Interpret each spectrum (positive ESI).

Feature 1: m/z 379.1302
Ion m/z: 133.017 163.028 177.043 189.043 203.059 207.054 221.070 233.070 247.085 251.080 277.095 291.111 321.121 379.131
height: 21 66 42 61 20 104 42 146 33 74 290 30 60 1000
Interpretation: Reads as metal adduct ion. Elutes at 132 s.

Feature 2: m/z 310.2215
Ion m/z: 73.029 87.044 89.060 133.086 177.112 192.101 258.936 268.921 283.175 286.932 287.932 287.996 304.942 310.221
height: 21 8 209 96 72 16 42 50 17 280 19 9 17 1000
annotation: [C3H5O2+] - [C4H9O2+] - [C8H17O4+ loss of C6H15NO2] - - - - - - - - [C14H32NO6+ precursor]
Interpretation: Tentative composition C14H32NO6+. This scan alone may not settle the call. Elutes at 132 s.

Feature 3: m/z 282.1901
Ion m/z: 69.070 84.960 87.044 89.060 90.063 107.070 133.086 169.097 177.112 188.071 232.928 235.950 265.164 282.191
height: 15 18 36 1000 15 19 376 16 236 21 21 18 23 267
annotation: - - - [C4H9O2+ loss of C8H19NO4] - - - - [C8H17O4+ loss of C4H11NO2] - - - - [C12H28NO6+ precursor]
Interpretation: [M+NH4]+ of C12H24O6, probably 18-Crown-6, C1COCCOCCOCCOCCOCCO1. Elutes at 128 s.
Ranked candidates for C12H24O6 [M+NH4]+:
- 18-Crown-6, C1COCCOCCOCCOCCOCCO1 79%
- none of these 21%

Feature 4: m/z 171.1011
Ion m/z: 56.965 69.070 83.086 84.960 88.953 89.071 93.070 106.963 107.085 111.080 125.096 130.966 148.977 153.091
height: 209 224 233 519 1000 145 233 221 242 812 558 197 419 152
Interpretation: Ion C9H15O3+, likely [M+H]+ of C9H14O3; structure open. Some main peaks are unassigned, so the spectrum may be mixed. Elutes at 129 s.

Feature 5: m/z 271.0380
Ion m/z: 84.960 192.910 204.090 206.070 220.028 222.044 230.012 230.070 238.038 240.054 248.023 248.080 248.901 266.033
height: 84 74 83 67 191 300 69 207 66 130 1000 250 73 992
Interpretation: Reads as metal adduct ion. Elutes at 133 s.

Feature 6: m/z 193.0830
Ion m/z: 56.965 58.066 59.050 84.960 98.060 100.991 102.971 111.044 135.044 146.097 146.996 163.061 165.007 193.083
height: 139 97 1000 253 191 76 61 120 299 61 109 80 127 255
annotation: - - [C3H7O+ loss of C6H7NaO2] - - - - [C6H7O2+ loss of C3H7NaO] - - - - - [C9H14NaO3+ precursor]
Interpretation: Tentative composition C9H14NaO3+. This ion alone may not settle the call. Elutes at 123 s.

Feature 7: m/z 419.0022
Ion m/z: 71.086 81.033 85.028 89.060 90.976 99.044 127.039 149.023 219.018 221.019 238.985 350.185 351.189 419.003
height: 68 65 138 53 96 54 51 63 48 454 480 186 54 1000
annotation: [C5H11+] [C5H5O+] [C4H5O2+] [C4H9O2+] - [C5H7O2+] [C6H7O3+] [C8H5O3+] - [C6H11ClNaO5+ loss of C6H8Cl2O3] [C6H10Cl2NaO4+ loss of C6H9ClO4] - - [C12H19Cl3NaO8+ precursor]
Interpretation: Tentatively Sucralose, OCC1OC(OC2(CCl)OC(CCl)C(O)C2O)C(O)C(O)C1Cl or a related isomer (C12H19Cl3O8, [M+Na]+). This scan alone may not settle the call. Elutes at 131 s.
Ranked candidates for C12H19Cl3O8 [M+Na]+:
- Sucralose, OCC1OC(OC2(CCl)OC(CCl)C(O)C2O)C(O)C(O)C1Cl 5%
- OCC1(OC2OC(CCl)C(Cl)C(O)C2O)OC(CCl)C(O)C1O 3%
- OCC1OC(CCl)(OC2OC(CCl)C(Cl)C(O)C2O)C(O)C1O 3%
- none of these 89%

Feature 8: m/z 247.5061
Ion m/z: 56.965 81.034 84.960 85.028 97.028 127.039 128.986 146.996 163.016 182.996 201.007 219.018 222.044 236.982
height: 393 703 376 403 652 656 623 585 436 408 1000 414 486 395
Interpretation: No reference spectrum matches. No formula scored well. Elutes at 130 s.

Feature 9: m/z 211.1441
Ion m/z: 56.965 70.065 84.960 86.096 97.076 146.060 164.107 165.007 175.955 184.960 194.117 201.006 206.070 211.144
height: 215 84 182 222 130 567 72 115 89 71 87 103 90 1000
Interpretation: Tentative composition C11H19N2O2+. Elutes at 135 s.

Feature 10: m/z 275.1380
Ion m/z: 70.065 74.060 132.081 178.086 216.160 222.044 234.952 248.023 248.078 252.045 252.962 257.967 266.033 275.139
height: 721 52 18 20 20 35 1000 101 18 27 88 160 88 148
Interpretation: Ion formula C15H19N2O3+; adduct and structure open. This scan alone may not settle the call. Some main peaks are unassigned, so the spectrum may be mixed. Elutes at 135 s.

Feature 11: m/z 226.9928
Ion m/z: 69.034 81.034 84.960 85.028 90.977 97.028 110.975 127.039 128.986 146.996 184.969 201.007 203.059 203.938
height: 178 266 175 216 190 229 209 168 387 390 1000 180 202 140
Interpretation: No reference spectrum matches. No formula scored well. Elutes at 131 s.

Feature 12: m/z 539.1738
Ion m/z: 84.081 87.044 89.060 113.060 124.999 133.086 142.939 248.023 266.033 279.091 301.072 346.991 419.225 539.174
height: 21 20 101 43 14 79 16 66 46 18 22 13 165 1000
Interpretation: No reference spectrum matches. No formula scored well. Small ions: 113.060 C6H9O2+, 89.060 C4H9O2+, 87.044 C4H7O2+, 84.081 C5H10N+. Elutes at 135 s.

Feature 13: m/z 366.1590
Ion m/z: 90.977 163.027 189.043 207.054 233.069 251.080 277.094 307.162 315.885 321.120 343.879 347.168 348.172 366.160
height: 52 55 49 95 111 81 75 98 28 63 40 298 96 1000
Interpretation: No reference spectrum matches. No formula scored well. Elutes at 122 s.

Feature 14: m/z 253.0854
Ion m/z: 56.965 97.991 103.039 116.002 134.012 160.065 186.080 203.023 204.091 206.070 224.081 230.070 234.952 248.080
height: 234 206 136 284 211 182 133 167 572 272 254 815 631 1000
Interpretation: Likely calcium adduct ion: CaC10H17N2O3+. Elutes at 133 s.

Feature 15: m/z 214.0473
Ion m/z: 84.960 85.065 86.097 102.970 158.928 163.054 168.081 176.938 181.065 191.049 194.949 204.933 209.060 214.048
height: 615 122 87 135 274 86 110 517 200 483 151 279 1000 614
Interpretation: Tentative composition C10H9NNaO3+. This ion alone may not settle the call. Some main peaks are unassigned, so the spectrum may be mixed. Elutes at 135 s.

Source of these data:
Organism: Homo sapiens
Instrument: Q Exactive
Study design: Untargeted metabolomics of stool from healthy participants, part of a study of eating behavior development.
Method: C18 RP-UHPLC, Q Exactive, positive mode
Material: stool
Extract: ethanol-water (9:1)
Clinical group: healthy
Study: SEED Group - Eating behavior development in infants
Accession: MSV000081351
